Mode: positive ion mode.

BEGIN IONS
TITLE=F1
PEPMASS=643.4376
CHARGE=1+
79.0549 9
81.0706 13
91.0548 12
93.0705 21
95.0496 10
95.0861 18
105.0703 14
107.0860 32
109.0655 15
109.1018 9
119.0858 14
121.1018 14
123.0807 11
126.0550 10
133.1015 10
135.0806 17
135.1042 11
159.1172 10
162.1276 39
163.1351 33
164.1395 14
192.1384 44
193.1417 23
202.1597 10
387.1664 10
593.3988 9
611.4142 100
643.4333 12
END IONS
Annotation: Small ions: 162.1276 C11H16N+, 159.1172 C12H15+, 135.0806 C9H11O+, 133.1015 C10H13+, 126.0550 C6H8NO2+, 123.0807 C8H11O+, 121.1018 C9H13+, 119.0858 C9H11+, 109.1018 C8H13+, 109.0655 C7H9O+, 107.0860 C8H11+, 105.0703 C8H9+, 95.0861 C7H11+, 95.0496 C6H7O+, 93.0705 C7H9+, 91.0548 C7H7+. Formula: undetermined. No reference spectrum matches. RT 9.9 min.

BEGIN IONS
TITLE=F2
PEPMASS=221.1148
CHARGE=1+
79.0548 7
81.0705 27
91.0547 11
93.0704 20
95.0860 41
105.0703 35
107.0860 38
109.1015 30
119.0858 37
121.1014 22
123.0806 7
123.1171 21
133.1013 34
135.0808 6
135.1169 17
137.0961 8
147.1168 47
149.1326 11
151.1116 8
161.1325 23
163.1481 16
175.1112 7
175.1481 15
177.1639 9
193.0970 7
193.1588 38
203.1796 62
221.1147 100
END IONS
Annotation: Best ion formula, uncertain: C11H18NaO3+. RT 9.9 min.
Assigned peaks: 221.1147 = C11H18NaO3+ precursor; 151.1116 = C10H15O+ loss of CH3NaO2; 147.1168 = C11H15+ loss of H3NaO3; 137.0961 = C9H13O+ loss of C2H5NaO2; 135.1169 = C10H15+ loss of CH3NaO3; 135.0808 = C9H11O+ loss of C2H7NaO2; 133.1013 = C10H13+ loss of CH5NaO3; 123.1171 = C9H15+ loss of C2H3NaO3; 123.0806 = C8H11O+ loss of C3H7NaO2; 121.1014 = C9H13+; 119.0858 = C9H11+; 109.1015 = C8H13+; 107.0860 = C8H11+; 105.0703 = C8H9+; 95.0860 = C7H11+; 93.0704 = C7H9+; 91.0547 = C7H7+; 81.0705 = C6H9+; 79.0548 = C6H7+

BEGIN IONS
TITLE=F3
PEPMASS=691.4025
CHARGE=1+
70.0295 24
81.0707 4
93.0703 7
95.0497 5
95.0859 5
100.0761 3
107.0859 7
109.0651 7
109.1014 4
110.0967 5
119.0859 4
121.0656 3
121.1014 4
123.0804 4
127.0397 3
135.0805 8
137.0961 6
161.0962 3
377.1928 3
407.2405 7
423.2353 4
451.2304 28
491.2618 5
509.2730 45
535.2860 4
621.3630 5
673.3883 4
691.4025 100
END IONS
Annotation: Ion C36H60NaO11+, likely [M+Na]+ of C36H60O11; structure open. RT 10.2 min.
Assigned peaks: 691.4025 = C36H60NaO11+ precursor; 509.2730 = C25H42NaO9+; 491.2618 = C25H40NaO8+; 451.2304 = C22H36NaO8+; 423.2353 = C21H36NaO7+; 407.2405 = C21H36NaO6+; 161.0962 = C11H13O+; 137.0961 = C9H13O+; 135.0805 = C9H11O+; 127.0397 = C6H7O3+; 123.0804 = C8H11O+; 121.1014 = C9H13+; 121.0656 = C8H9O+; 119.0859 = C9H11+; 109.1014 = C8H13+; 109.0651 = C7H9O+; 107.0859 = C8H11+; 95.0859 = C7H11+; 95.0497 = C6H7O+; 93.0703 = C7H9+; 81.0707 = C6H9+
Structure candidates for C36H60O11 [M+Na]+, most likely first: CCC1(C2OC(C3OC(O)(CO)C(C)CC3C)CC2C)CCC(C2(C)CCC3(CC(=O)C(C)C(C(C)C(OC)C(C)C(=O)O)O3)O2)O1 38%; other 62%

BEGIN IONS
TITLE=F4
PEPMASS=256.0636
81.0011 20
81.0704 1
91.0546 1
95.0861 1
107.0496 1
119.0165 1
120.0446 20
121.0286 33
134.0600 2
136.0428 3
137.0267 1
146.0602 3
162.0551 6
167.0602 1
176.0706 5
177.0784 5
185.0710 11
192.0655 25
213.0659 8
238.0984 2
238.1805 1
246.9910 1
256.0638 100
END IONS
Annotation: Tentative formulas, best first: C11H14NO4S+ (76% of fragment height). Top candidate: [M+H]+ of C11H13NO4S. Under C11H14NO4S+: assigned ions: 192.0655 C10H10NO3+, 176.0706 C10H10NO2+, 162.0551 C9H8NO2+, 146.0602 C9H8NO+, 136.0428 C4H10NO2S+, 134.0600 C8H8NO+, 121.0286 C7H5O2+, 120.0446 C7H6NO+, 81.0011 CH5O2S+. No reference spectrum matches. RT 9.9 min.

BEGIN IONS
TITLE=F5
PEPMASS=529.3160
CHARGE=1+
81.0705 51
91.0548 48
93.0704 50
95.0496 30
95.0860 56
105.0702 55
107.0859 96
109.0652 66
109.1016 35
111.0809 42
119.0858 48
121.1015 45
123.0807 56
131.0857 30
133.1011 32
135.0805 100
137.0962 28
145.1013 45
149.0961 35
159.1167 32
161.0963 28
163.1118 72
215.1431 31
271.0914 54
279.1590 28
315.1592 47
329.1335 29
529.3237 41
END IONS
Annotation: Best ion formula, uncertain: C31H45O7+. RT 10.2 min.
Assigned peaks: 315.1592 = C19H23O4+; 279.1590 = C16H23O4+; 215.1431 = C15H19O+; 163.1118 = C11H15O+; 161.0963 = C11H13O+; 159.1167 = C12H15+; 149.0961 = C10H13O+; 145.1013 = C11H13+; 137.0962 = C9H13O+; 135.0805 = C9H11O+; 133.1011 = C10H13+; 131.0857 = C10H11+; 123.0807 = C8H11O+; 121.1015 = C9H13+; 119.0858 = C9H11+; 111.0809 = C7H11O+; 109.1016 = C8H13+; 109.0652 = C7H9O+; 107.0859 = C8H11+; 105.0702 = C8H9+; 95.0860 = C7H11+; 95.0496 = C6H7O+; 93.0704 = C7H9+; 91.0548 = C7H7+; 81.0705 = C6H9+

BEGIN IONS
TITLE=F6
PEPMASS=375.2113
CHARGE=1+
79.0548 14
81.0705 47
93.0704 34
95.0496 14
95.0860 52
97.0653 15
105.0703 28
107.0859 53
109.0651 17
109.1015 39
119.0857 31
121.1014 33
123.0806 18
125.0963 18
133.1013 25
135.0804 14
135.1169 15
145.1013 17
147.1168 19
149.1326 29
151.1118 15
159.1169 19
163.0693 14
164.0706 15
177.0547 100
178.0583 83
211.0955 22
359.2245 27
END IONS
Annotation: Small ions: 159.1169 C12H15+, 151.1118 C10H15O+, 149.1326 C11H17+, 147.1168 C11H15+, 145.1013 C11H13+, 135.1169 C10H15+, 135.0804 C9H11O+, 133.1013 C10H13+, 125.0963 C8H13O+, 123.0806 C8H11O+, 121.1014 C9H13+, 119.0857 C9H11+, 109.1015 C8H13+, 109.0651 C7H9O+, 107.0859 C8H11+, 105.0703 C8H9+, 97.0653 C6H9O+, 95.0860 C7H11+, 95.0496 C6H7O+, 93.0704 C7H9+, 81.0705 C6H9+, 79.0548 C6H7+. Formula: undetermined. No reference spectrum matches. RT 10.3 min.

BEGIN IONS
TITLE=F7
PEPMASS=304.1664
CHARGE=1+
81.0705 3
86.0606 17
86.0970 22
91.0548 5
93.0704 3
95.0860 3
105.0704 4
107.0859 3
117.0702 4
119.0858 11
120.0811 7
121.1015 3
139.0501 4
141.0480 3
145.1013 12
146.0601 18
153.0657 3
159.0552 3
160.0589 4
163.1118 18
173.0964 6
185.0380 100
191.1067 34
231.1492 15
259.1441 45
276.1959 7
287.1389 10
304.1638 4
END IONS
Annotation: Ion C16H22N3O3+, likely [M+H]+ of C16H21N3O3; structure open. Likely class: Carboxylic acids and derivatives. A better scan would help confirm this. RT 9.8 min.
Assigned peaks: 304.1638 = C16H22N3O3+ precursor; 287.1389 = C16H19N2O3+ loss of NH3; 259.1441 = C15H19N2O2+ loss of CH3NO; 231.1492 = C14H19N2O+ loss of C2H3NO2; 191.1067 = C12H15O2+; 173.0964 = C12H13O+; 163.1118 = C11H15O+; 146.0601 = C9H8NO+; 145.1013 = C11H13+; 120.0811 = C8H10N+; 119.0858 = C9H11+; 91.0548 = C7H7+; 86.0970 = C5H12N+; 86.0606 = C4H8NO+

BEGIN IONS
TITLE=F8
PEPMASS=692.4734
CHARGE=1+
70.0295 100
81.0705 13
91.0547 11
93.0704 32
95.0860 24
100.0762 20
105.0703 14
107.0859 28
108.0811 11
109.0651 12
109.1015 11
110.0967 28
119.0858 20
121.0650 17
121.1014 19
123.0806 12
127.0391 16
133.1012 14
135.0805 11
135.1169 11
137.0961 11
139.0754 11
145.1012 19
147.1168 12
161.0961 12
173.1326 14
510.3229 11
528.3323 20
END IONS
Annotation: Best ion formula, uncertain: C39H66NO9+. RT 9.8 min.
Assigned peaks: 173.1326 = C13H17+; 161.0961 = C11H13O+; 147.1168 = C11H15+; 145.1012 = C11H13+; 139.0754 = C8H11O2+; 137.0961 = C9H13O+; 135.1169 = C10H15+; 135.0805 = C9H11O+; 133.1012 = C10H13+; 127.0391 = C6H7O3+; 123.0806 = C8H11O+; 121.1014 = C9H13+; 121.0650 = C8H9O+; 119.0858 = C9H11+; 109.1015 = C8H13+; 109.0651 = C7H9O+; 107.0859 = C8H11+; 105.0703 = C8H9+; 95.0860 = C7H11+; 93.0704 = C7H9+; 91.0547 = C7H7+; 81.0705 = C6H9+

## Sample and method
Organism: Streptomyces scabies
Instrument: Q Exactive
Medium: YMS
Extract: methanol
Genotype: knockout
Study: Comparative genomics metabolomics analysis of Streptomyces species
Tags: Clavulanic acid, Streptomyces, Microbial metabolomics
